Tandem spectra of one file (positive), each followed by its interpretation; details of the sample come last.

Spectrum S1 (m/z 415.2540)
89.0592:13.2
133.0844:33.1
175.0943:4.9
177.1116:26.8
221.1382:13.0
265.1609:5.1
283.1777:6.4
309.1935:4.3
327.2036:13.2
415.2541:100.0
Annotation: Likely Nonaethylene glycol, OCCOCCOCCOCCOCCOCCOCCOCCOCCO (C18H38O10, [M+H]+). Eluted at 2.5 min.
Possible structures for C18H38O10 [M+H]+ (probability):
Nonaethylene glycol, OCCOCCOCCOCCOCCOCCOCCOCCOCCO (0.81)
none of these (0.19)
Peak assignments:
415.2541 C18H39O10+ precursor
221.1382 C10H21O5+ from *CCOCCOCCOCCOCCO
177.1116 C8H17O4+ from *CCOCCOCCOCCO
133.0844 C6H13O3+ from *CCOCCOCCO
89.0592 C4H9O2+ from *CCOCCO

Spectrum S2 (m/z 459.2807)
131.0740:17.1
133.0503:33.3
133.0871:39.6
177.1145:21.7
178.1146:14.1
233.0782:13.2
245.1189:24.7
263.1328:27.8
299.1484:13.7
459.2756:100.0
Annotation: Composition C20H43O11+; not identified further. This scan alone may not settle the call. Eluted at 2.6 min.

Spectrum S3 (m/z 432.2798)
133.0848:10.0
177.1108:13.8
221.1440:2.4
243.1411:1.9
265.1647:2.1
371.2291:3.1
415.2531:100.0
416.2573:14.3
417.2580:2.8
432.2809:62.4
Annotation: Likely Nonaethylene glycol, OCCOCCOCCOCCOCCOCCOCCOCCOCCO (C18H38O10, [M+NH4]+). Likely class: Organooxygen compounds. Eluted at 2.6 min.
Possible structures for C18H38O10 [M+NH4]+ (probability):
Nonaethylene glycol, OCCOCCOCCOCCOCCOCCOCCOCCOCCO (0.85)
none of these (0.15)
Peak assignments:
432.2809 C18H42NO10+ precursor
415.2531 C18H39O10+ (NH3 lost)
177.1108 C8H17O4+ from *CCOCCOCCOCCO
133.0848 C6H13O3+ from *CCOCCOCCO

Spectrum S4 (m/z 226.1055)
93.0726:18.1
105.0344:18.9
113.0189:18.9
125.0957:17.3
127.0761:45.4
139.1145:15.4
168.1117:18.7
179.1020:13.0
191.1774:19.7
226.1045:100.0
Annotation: Composition C9H17NNaO4+; not identified further. This ion alone may not settle the call. Eluted at 2.6 min.

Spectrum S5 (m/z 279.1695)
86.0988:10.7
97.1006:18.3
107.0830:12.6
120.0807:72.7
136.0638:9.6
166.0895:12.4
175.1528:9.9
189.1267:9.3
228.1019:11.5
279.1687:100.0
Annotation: C15H23N2O3+; most likely C15H22N2O3 as [M+H]+. No structure assigned. Likely class: Carboxylic acids and derivatives. Eluted at 2.6 min.
Peak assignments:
279.1687 C15H23N2O3+ precursor
189.1267 C13H17O+ (C2H6N2O2 lost)
120.0807 C8H10N+ (C7H13NO3 lost)
97.1006 C7H13+ (C8H10N2O3 lost)

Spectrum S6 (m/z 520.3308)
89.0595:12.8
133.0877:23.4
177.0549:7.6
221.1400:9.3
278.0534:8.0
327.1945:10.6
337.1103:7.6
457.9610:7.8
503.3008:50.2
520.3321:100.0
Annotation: Ion formula probably C22H50NO12+. Eluted at 2.6 min.

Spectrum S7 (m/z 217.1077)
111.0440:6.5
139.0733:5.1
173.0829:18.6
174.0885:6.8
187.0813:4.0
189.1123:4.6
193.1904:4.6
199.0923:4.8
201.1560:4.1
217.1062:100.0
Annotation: Composition C10H17O5+; not identified further. This scan alone may not settle the call. Eluted at 2.7 min.

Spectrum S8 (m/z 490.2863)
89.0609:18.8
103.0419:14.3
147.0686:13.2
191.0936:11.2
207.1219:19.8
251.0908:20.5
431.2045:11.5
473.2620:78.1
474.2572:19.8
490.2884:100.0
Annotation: Ion formula probably C20H44NO12+. This ion alone may not settle the call. Eluted at 2.7 min.
Peak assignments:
490.2884 C20H44NO12+ precursor
474.2572 C19H40NO12+ (CH4 lost)
473.2620 C20H41O12+ (NH3 lost)
251.0908 C13H15O5+
207.1219 C9H19O5+
89.0609 C4H9O2+

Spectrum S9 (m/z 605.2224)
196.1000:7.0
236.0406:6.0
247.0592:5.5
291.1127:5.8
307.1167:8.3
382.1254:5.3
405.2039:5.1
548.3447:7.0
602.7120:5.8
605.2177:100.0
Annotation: Tentatively Lyoniresinol 9'-glucoside, COc1cc(C2c3c(cc(OC)c(O)c3OC)CC(CO)C2COC2OC(CO)C(O)C(O)C2O)cc(OC)c1O or a related isomer (C28H38O13, [M+Na]+). This scan alone may not settle the call. Eluted at 2.7 min.
Possible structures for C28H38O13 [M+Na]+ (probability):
Lyoniresinol 9'-glucoside, COc1cc(C2c3c(cc(OC)c(O)c3OC)CC(CO)C2COC2OC(CO)C(O)C(O)C2O)cc(OC)c1O (0.50)
none of these (0.50)

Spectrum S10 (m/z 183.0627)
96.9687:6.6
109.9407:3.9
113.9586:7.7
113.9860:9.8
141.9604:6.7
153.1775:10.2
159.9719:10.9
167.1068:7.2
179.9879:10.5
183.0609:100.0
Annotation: Likely inorganic or metal-containing ion. This scan alone may not settle the call. Eluted at 2.7 min.

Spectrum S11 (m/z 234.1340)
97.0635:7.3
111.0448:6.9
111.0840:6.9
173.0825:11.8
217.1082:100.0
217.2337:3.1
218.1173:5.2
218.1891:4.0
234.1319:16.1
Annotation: Likely Lactone G (AA-DEG), O=C1CCCCC(=O)OCCOCCO1 (C10H16O5, [M+NH4]+). Eluted at 2.8 min.
Possible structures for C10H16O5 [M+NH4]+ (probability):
Lactone G (AA-DEG), O=C1CCCCC(=O)OCCOCCO1 (0.89)
none of these (0.11)
Peak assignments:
234.1319 C10H20NO5+ precursor
217.1082 C10H17O5+ (NH3 lost)
111.0448 C6H7O2+ (C4H13NO3 lost)
97.0635 C6H9O+ (C4H11NO4 lost)

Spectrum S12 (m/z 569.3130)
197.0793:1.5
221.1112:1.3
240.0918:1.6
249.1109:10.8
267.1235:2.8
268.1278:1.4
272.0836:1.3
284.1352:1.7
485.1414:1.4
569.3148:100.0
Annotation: [M+Na]+ of C24H50O13; best candidate, uncertain: dodecaethylene glycol, OCCOCCOCCOCCOCCOCCOCCOCCOCCOCCOCCOCCO. This ion alone may not settle the call. Eluted at 2.8 min.
Peak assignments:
569.3148 C24H50NaO13+ precursor
267.1235 C14H19O5+

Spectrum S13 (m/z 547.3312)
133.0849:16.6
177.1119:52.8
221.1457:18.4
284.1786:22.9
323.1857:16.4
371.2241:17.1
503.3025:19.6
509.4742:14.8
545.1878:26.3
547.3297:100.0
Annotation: Composition C24H51O13+; not identified further. This scan alone may not settle the call. Eluted at 2.8 min.

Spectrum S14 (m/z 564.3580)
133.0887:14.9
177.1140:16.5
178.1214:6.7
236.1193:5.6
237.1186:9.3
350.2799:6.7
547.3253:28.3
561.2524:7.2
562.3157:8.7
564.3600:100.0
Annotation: Ion formula probably C24H54NO13+. Eluted at 2.8 min.

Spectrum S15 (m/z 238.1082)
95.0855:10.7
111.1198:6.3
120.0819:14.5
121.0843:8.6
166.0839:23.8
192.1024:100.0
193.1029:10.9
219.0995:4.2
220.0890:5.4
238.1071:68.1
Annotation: C12H16NO4+; most likely C12H15NO4 as [M+H]+. No structure assigned. This scan alone may not settle the call. Eluted at 2.8 min.
Possible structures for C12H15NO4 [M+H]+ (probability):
N-lactoyl-phenylalanine, CC(O)C(=O)NC(Cc1ccccc1)C(=O)O (0.29)
3-hydroxypropionyl phenylalanine, O=C(CCO)NC(Cc1ccccc1)C(=O)O (0.05)
none of these (0.66)
Peak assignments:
238.1071 C12H16NO4+ precursor
192.1024 C11H14NO2+ (CH2O2 lost)
120.0819 C8H10N+ (C4H6O4 lost)
95.0855 C7H11+ (C5H5NO4 lost)

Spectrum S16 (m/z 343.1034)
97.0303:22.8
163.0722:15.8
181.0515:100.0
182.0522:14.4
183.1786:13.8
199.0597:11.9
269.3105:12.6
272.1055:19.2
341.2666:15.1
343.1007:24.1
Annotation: Ion formula probably C15H19O9+. This scan alone may not settle the call. Some main peaks are unassigned, so the spectrum may be mixed. Eluted at 2.8 min.

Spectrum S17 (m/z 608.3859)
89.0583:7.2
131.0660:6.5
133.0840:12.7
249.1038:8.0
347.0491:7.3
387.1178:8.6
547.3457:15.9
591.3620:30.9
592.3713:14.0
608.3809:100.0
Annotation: Composition C26H58NO14+; not identified further. This scan alone may not settle the call. Eluted at 2.8 min.

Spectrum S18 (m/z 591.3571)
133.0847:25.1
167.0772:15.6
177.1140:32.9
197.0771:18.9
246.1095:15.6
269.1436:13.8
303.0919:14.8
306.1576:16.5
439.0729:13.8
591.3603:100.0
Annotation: Ion formula probably C26H55O14+. This scan alone may not settle the call. Eluted at 2.8 min.

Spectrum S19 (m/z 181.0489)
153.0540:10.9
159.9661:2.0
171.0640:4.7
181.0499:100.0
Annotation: Tentatively Syringic acid, COc1cc(C(=O)O)cc(OC)c1O or a related isomer (C9H10O5, [M+H-H2O]+). Eluted at 2.9 min.
Possible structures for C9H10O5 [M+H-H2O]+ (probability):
Syringic acid, COc1cc(C(=O)O)cc(OC)c1O (0.45)
3-Hydroxy-4,5-dimethoxybenzoic acid, COc1cc(C(=O)O)cc(O)c1OC (0.04)
none of these (0.51)
Peak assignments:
181.0499 C9H9O4+ precursor
153.0540 C8H9O3+ (CO lost)

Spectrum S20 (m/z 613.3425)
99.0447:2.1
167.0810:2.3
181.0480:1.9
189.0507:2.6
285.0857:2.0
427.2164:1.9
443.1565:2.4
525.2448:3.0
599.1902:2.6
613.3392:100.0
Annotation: Ion formula probably C26H54NaO14+. This ion alone may not settle the call. Eluted at 2.9 min.

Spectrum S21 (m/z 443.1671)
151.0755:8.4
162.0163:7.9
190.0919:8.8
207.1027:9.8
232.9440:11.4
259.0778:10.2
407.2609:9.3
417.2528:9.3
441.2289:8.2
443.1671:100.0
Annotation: Ion formula probably C22H28NaO8+. Eluted at 2.9 min.

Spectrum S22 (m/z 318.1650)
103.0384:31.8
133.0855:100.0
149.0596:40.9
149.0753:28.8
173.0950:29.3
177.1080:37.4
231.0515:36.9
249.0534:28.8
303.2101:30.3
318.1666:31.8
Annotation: Ion formula probably C16H25NNaO4+. This ion alone may not settle the call. Eluted at 2.9 min.

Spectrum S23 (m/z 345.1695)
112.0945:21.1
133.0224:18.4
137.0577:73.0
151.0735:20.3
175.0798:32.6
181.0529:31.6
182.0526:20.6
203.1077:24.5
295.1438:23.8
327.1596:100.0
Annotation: C20H25O5+; most likely C20H24O5 as [M+H]+. No structure assigned. Some main peaks are unassigned, so the spectrum may be mixed. Eluted at 3.0 min.

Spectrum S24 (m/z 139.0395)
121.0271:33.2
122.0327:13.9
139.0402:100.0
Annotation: [M+H]+ of C7H6O3; best candidate, uncertain: Salicylic acid, O=C(O)c1ccccc1O. Eluted at 3.0 min.
Possible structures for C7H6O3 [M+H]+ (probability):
Salicylic acid, O=C(O)c1ccccc1O (0.52)
4-Hydroxybenzoic acid, O=C(O)c1ccc(O)cc1 (0.09)
none of these (0.39)
Peak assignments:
139.0402 C7H7O3+ precursor
121.0271 C7H5O2+ (H2O lost)

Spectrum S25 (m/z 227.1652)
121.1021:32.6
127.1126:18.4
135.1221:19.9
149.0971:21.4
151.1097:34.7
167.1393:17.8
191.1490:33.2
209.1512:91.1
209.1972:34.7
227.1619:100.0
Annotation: Composition C13H23O3+; not identified further. This scan alone may not settle the call. Eluted at 3.0 min.

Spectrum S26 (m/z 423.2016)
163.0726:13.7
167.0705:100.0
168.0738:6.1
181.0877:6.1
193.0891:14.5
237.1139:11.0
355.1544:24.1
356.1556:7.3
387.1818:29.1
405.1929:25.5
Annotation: [M+H]+ of C22H30O8; best candidate, uncertain: 5,5'-Dimethoxysecoisolariciresinol, COc1cc(CC(CO)C(CO)Cc2cc(OC)c(O)c(OC)c2)cc(OC)c1O. Eluted at 3.0 min.
Possible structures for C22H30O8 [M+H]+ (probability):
5,5'-Dimethoxysecoisolariciresinol, COc1cc(CC(CO)C(CO)Cc2cc(OC)c(O)c(OC)c2)cc(OC)c1O (0.56)
none of these (0.44)
Peak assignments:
405.1929 C22H29O7+ (H2O lost)
387.1818 C22H27O6+ (2 H2O lost)
355.1544 C21H23O5+ (CH8O3 lost)
167.0705 C9H11O3+

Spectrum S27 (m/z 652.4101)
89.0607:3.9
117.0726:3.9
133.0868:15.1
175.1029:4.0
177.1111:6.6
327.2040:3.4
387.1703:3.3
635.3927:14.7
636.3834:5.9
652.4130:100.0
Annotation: Ion formula probably C28H62NO15+. Eluted at 3.0 min.

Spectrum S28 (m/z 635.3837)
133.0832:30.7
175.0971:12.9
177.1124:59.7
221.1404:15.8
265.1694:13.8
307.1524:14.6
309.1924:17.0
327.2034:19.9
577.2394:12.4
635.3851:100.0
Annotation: Ion formula probably C28H59O15+. This scan alone may not settle the call. Eluted at 3.0 min.

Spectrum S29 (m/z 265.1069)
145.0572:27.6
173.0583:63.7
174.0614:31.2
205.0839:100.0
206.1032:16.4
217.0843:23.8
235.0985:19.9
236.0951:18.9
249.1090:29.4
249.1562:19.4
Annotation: C14H17O5+; most likely C14H16O5 as [M+H]+. No structure assigned. Eluted at 3.0 min.

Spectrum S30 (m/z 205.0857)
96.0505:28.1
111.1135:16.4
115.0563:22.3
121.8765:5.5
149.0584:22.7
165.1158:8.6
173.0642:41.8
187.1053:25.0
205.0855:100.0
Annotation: Composition C12H13O3+; not identified further. This scan alone may not settle the call. Some main peaks are unassigned, so the spectrum may be mixed. Eluted at 3.1 min.

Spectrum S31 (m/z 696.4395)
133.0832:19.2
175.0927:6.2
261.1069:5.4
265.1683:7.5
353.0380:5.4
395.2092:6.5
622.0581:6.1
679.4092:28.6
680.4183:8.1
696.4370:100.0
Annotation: Ion formula probably C30H66NO16+. This scan alone may not settle the call. Eluted at 3.1 min.

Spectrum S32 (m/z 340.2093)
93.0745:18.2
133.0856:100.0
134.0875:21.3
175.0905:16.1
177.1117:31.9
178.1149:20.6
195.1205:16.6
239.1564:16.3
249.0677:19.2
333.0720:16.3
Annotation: Ion formula probably C18H30NO5+. This scan alone may not settle the call. Eluted at 3.1 min.

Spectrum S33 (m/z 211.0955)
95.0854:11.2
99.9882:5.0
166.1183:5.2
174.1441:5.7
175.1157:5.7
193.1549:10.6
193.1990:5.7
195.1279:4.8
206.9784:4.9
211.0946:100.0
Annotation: Ion formula probably C9H16NaO4+. This scan alone may not settle the call. Eluted at 3.1 min.

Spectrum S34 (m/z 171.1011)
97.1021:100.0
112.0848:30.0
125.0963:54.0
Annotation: C9H15O3+; most likely C9H14O3 as [M+H]+. No structure assigned. Eluted at 3.1 min.
Possible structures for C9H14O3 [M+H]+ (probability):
3,3,4,4-tetramethyloxane-2,6-dione, CC1(C)CC(=O)OC(=O)C1(C)C (0.05)
3,3,4,5-tetramethyloxane-2,6-dione, CC1C(=O)OC(=O)C(C)(C)C1C (0.03)
3,3-dimethyl-4-propyloxolane-2,5-dione, CCCC1C(=O)OC(=O)C1(C)C (0.03)
none of these (0.89)
Peak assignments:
125.0963 C8H13O+ (CH2O2 lost)
97.1021 C7H13+ (C2H2O3 lost)

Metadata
Organism: Homo sapiens
Instrument: maXis
Preparation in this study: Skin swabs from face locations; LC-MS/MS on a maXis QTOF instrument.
Treatment: Colgate facial cleanser
Material: facial skin swab
Time: day 14, 88 hours after use
Project: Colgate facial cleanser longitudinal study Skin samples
Tags: Facial cleanser, skin, temporal
